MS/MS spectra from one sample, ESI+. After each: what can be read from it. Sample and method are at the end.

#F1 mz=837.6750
strong (>30%): 654.6114
medium (5-30%): 146.9807 184.0722 778.6025 [C44H86NNaO6P+] 837.6804 [precursor]
Likely the lipid SM 42:1;O2 (C47H95N2O6P, [M+Na]+). A better scan would help confirm this. It comes off at 3486 s.

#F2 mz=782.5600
strong (>30%): 184.0205 [C5H7NNaO5+] 723.5181
medium (5-30%): 392.2936 599.5192 602.6388 641.6328
weak (<5%): 420.3080 620.6320 724.5234 739.5896 764.6786
Best ion formula, uncertain: C42H82NNaO8P+. A better scan would help confirm this. It comes off at 3488 s.

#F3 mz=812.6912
strong (>30%): 794.6615
medium (5-30%): 627.5199 [C37H71O7+] 632.6334 [C42H82NO2+] 650.6256 [C45H80NO+]
weak (<5%): 184.0249 795.4344
Likely the lipid HexCer 42:0;O3 (C48H95NO9, [M+H-H2O]+). A better scan would help confirm this. It comes off at 3489 s.

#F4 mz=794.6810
strong (>30%): 264.2003 614.5960 632.5956 [C41H78NO3+]
medium (5-30%): 184.0018 616.6156
weak (<5%): 602.6066 615.2754
Ion C48H92NO7+, likely [M+H-H2O]+ of C48H93NO8; structure open. A better scan would help confirm this. It comes off at 3490 s.

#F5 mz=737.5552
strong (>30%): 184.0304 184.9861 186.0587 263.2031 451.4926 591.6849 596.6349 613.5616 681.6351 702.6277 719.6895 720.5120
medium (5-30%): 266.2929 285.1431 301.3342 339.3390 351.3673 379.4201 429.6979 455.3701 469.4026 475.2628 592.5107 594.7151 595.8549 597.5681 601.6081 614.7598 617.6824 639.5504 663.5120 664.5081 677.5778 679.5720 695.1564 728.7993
Best ion formula, uncertain: C42H78N2O6P+. A better scan would help confirm this. It comes off at 3492 s.

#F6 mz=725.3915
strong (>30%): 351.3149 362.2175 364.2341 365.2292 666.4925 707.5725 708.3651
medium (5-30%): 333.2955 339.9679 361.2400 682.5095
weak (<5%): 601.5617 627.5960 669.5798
Mass differences fit NH3 to 708.3651. Formula candidates: C47H53N2O5+, score 0.23. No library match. It comes off at 3496 s.

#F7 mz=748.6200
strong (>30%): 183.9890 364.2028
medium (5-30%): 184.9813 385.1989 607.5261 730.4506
Best ion formula, uncertain: C42H87NO7P+. A better scan would help confirm this. It comes off at 3497 s.

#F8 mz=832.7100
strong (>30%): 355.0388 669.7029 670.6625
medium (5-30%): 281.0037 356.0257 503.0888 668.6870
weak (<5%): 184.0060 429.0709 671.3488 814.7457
Likely the lipid HexCer 42:0;O3 (C48H95NO9, [M+H]+). The selected precursor is its M+2 isotope peak. It comes off at 3498 s.

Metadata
Sample origin: Homo sapiens
Mass spectrometer: LTQ Orbitrap Velos
Preparation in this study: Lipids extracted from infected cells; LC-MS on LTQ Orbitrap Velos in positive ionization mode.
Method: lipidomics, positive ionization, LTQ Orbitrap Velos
Dose: MOI 5
Material: cells
Time: 72 h post-infection
Treatment: icSARS-CoV delta ORF6 mutant infection
Strain: 2B4
Study: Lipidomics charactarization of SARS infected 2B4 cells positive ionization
Tags: proteomics
MassIVE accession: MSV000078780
